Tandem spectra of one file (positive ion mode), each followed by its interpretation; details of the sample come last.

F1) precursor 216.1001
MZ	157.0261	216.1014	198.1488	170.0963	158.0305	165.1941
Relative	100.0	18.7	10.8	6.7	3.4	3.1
assignment	C8H6NaO2+ (loss of C3H9N)	C11H15NNaO2+ (precursor)	-	-	-	-
Ion formula probably C11H15NNaO2+. A better scan would help confirm this. (p = 0.70). Eluted at 2.2 min.

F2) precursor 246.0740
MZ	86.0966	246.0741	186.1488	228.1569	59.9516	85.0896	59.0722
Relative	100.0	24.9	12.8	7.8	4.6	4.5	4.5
Tentative formulas, best first: C6H17NO7P+ 0.16. Small ions: 86.0966 C5H12N+. Commonly read as 86.0966 (leucine or isoleucine immonium), though other structures fit. Eluted at 1.9 min.

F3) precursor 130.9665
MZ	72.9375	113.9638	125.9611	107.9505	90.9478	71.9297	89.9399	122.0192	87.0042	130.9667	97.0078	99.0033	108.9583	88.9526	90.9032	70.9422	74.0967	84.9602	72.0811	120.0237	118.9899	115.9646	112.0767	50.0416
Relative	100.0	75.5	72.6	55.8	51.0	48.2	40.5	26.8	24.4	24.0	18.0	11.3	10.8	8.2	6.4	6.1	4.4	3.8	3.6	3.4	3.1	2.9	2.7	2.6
Likely inorganic or metal-containing ion. (p = 0.80). Eluted at 2.0 min.

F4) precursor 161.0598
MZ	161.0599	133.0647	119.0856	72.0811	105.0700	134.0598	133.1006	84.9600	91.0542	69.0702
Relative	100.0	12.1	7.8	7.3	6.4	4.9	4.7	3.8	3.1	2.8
The ion is C10H9O2+. Eluted at 2.3 min.

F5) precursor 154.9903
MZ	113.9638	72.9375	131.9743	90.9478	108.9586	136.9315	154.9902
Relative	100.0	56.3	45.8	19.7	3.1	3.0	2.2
Likely inorganic or metal-containing ion. (p = 0.80). Eluted at 2.0 min.

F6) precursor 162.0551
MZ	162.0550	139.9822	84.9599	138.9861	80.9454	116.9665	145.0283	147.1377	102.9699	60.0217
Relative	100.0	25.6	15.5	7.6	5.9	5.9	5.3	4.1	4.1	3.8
Probably not a sample metabolite as such: magnesium adduct ion, MgC3H12N3OS+. (p = 0.56). Eluted at 2.1 min.

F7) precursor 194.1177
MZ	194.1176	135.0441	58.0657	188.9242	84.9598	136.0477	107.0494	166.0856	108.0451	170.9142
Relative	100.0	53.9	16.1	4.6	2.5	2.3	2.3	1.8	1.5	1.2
assignment	C11H16NO2+ (precursor)	C8H7O2+ (loss of C3H9N)	C3H8N+	-	-	-	C7H7O+ (loss of C4H9NO)	-	-	-
Tentatively (4-carboxyphenyl)methyl-trimethylazanium, C[N+](C)(C)Cc1ccc(C(=O)O)cc1 (C11H16NO2, [M]+). (p = 0.56). Eluted at 2.1 min.
Chance of each structure for C11H16NO2 [M]+: (4-carboxyphenyl)methyl-trimethylazanium, C[N+](C)(C)Cc1ccc(C(=O)O)cc1 56%; (3-carboxyphenyl)methyl-trimethylazanium, C[N+](C)(C)Cc1cccc(C(=O)O)c1 6%; other 38%

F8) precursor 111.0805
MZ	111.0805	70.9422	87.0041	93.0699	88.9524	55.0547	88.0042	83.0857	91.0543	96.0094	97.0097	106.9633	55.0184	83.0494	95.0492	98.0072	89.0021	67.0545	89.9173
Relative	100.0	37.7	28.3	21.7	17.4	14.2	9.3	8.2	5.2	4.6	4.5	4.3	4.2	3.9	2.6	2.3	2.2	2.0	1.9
The ion is C7H11O+. Eluted at 2.3 min.

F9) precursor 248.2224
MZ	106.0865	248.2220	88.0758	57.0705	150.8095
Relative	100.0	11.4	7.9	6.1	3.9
assignment	C4H12NO2+	C13H30NO3+ (precursor)	C4H10NO+	C4H9+	-
Likely formula C13H29NO3 ([M+H]+, ion C13H30NO3+). (p = 0.82). Eluted at 2.2 min.

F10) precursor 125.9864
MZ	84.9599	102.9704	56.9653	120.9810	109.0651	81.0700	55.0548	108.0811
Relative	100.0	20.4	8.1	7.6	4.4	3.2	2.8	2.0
Probably not a sample metabolite as such: calcium adduct ion, CaC3H4NO2+. (p = 0.65). Eluted at 2.2 min.

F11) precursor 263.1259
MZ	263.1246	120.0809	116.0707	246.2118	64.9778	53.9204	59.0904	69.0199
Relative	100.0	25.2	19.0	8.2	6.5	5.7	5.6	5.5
Small ions: 120.0809 C8H10N+, 116.0707 C5H10NO2+. Commonly read as 120.0809 (phenylalanine immonium), though other structures fit. Eluted at 2.2 min.

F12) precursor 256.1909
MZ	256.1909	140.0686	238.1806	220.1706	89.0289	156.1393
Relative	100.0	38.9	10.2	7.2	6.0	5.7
Ion formula probably C14H26NO3+. Eluted at 2.0 min.

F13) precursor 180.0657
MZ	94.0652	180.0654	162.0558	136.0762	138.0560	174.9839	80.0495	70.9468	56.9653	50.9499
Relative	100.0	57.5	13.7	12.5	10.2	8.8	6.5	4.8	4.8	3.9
assignment	C6H8N+ (loss of C3H2O3)	C9H10NO3+ (precursor)	C9H8NO2+ (loss of H2O)	C8H10NO+ (loss of CO2)	C7H8NO2+ (loss of C2H2O)	-	C5H6N+	-	-	-
Likely 4-Acetamidobenzoic acid, CC(=O)Nc1ccc(C(=O)O)cc1 (C9H9NO3, [M+H]+). (p = 0.89). Eluted at 2.0 min.
Chance of each structure for C9H9NO3 [M+H]+: 4-Acetamidobenzoic acid, CC(=O)Nc1ccc(C(=O)O)cc1 89%; other 11%

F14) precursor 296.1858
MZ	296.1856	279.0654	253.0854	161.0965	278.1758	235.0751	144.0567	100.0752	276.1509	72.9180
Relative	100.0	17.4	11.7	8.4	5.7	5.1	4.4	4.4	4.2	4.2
Ion formula probably C16H26NO4+. A better scan would help confirm this. Eluted at 2.3 min.

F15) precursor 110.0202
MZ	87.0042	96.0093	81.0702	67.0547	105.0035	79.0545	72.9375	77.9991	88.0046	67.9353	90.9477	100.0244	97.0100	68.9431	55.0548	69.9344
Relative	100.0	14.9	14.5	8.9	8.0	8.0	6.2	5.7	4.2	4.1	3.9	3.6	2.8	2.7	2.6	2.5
Probably not a sample metabolite as such: magnesium adduct ion, MgC2H4N3O+. A better scan would help confirm this. (p = 0.90). Eluted at 2.2 min.

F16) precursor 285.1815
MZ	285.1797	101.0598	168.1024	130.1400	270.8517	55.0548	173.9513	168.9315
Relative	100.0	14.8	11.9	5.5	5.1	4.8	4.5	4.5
assignment	C14H25N2O4+ (precursor)	C5H9O2+	C9H14NO2+	-	-	C4H7+	-	-
Ion formula probably C14H25N2O4+. The call may need more than this one scan. (p = 0.66). Eluted at 2.3 min.

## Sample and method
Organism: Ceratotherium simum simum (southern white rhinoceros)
Mass spectrometer: Q Exactive
Run details: extract: methanol-water (1:1); material: feces; sex: female; latitude and longitude as deposited: 32.88 N, 117.23 W; setting: zoo; health: healthy; method: C18 reverse phase, positive ESI, Q Exactive
Study: SD Zoo - Rhino fecal samples 2019
Accession: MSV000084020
